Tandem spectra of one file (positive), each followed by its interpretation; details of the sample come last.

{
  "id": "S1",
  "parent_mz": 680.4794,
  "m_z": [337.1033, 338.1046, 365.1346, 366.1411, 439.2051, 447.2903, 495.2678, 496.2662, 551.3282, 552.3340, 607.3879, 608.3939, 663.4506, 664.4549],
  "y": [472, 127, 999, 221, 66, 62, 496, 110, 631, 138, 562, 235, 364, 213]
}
Best ion formula, uncertain: C42H67NO4P+. This scan alone may not settle the call. Eluted at 755 s.

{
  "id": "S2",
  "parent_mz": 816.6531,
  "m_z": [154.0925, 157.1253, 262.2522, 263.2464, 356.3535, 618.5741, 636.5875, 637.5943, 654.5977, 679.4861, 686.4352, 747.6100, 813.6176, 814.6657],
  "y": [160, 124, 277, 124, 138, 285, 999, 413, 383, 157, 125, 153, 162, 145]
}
Likely formula C46H89NO10 ([M+H]+, ion C46H90NO10+). Eluted at 762 s.

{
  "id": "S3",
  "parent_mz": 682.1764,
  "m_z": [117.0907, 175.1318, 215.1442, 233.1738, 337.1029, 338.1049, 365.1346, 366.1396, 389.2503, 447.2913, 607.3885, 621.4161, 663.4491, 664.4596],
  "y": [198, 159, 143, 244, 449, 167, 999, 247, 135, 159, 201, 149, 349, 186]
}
Low-mass fragments fit 117.0907 C6H13O2+. No confident formula. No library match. Eluted at 765 s.

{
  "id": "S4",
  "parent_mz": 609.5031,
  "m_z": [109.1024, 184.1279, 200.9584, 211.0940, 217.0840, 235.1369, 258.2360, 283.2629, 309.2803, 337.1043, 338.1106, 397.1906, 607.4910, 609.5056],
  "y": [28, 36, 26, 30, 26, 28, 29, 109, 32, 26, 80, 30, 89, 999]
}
Best ion formula, uncertain: C37H69O6+. This scan alone may not settle the call. Eluted at 766 s.

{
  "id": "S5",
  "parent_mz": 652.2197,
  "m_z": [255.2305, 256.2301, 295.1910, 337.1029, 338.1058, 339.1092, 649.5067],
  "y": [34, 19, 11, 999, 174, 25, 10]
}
Tentative formulas, best first: C23H43NO18P+ 0.13. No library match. Eluted at 767 s.

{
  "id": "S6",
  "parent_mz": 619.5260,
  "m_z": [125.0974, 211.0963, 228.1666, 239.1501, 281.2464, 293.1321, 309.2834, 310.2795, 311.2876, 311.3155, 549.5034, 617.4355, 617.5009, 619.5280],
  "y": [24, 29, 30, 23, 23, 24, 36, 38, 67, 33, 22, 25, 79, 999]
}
Best ion formula, uncertain: C39H71O5+. This scan alone may not settle the call. Eluted at 769 s.

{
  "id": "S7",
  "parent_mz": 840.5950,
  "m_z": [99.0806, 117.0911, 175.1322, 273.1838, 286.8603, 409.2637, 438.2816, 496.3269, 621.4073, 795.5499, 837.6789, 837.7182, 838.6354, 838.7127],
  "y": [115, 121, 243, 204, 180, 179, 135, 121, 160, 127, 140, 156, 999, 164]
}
Low-mass fragments fit 117.0911 C6H13O2+, 99.0806 C6H11O+. No confident formula. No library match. Eluted at 770 s.

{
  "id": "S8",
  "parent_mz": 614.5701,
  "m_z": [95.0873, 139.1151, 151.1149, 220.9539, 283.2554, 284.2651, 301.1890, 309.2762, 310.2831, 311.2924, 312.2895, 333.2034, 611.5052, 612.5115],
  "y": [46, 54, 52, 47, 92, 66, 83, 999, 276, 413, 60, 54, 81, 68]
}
Best ion formula, uncertain: C37H76NO5+. Eluted at 771 s.

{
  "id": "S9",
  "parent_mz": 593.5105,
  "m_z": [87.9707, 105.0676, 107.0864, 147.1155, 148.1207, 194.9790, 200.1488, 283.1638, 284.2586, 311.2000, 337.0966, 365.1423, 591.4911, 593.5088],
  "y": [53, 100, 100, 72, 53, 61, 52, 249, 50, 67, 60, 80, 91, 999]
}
Best ion formula, uncertain: C35H70NaO5+. This ion alone may not settle the call. Eluted at 772 s.

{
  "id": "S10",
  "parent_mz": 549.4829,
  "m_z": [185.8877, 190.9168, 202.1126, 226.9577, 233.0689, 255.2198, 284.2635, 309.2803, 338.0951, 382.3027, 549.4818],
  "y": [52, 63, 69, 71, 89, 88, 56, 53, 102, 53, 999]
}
Best ion formula, uncertain: C33H66NaO4+. This ion alone may not settle the call. Eluted at 774 s.

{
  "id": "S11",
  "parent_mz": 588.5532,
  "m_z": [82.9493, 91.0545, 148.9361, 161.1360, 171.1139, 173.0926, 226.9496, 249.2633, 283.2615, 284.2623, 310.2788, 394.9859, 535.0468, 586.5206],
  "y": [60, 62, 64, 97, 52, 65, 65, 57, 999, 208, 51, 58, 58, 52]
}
Likely formula C35H70O5 ([M+NH4]+, ion C35H74NO5+). This scan alone may not settle the call. Eluted at 777 s.
Ranked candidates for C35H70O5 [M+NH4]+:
2-[2-(2-tridecoxyethoxy)ethoxy]ethyl hexadecanoate, CCCCCCCCCCCCCCCC(=O)OCCOCCOCCOCCCCCCCCCCCCC: 42%
none of these: 58%
Peaks:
283.2615: C18H35O2+
91.0545: C7H7+

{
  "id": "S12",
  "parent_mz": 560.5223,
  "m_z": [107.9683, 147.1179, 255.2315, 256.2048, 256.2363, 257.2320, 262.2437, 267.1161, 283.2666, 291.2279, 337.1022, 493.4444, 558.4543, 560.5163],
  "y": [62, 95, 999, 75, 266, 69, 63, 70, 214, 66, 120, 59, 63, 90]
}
Likely formula C33H66O5 ([M+NH4]+, ion C33H70NO5+). This scan alone may not settle the call. Eluted at 778 s.
Peaks:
255.2315: C16H31O2+

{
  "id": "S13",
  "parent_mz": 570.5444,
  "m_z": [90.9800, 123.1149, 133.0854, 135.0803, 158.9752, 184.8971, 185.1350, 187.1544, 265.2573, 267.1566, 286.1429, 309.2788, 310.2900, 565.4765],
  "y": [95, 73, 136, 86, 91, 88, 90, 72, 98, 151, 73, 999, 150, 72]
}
Best ion formula, uncertain: C35H72NO4+. This scan alone may not settle the call. Eluted at 778 s.
Peaks:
309.2788: C20H37O2+
135.0803: C9H11O+

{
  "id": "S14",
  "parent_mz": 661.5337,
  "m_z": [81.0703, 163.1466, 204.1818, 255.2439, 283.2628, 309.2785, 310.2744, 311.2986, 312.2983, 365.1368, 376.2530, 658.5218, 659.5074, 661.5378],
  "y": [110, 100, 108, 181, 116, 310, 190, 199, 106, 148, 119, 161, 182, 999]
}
Best ion formula, uncertain: C39H74NaO6+. This scan alone may not settle the call. Eluted at 779 s.

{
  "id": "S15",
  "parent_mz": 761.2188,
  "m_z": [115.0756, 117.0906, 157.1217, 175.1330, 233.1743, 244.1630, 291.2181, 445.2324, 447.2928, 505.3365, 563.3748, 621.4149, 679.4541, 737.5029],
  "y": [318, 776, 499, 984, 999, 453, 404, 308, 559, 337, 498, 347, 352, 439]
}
Low-mass fragments fit 117.0906 C6H13O2+, 115.0756 C6H11O2+. No confident formula. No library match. Eluted at 780 s.

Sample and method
Sample origin: Homo sapiens
Instrument: maXis
Study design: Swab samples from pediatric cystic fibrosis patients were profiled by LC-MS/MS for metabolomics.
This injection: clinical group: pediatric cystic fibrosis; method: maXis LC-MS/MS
Dataset: Pediatric CF samples
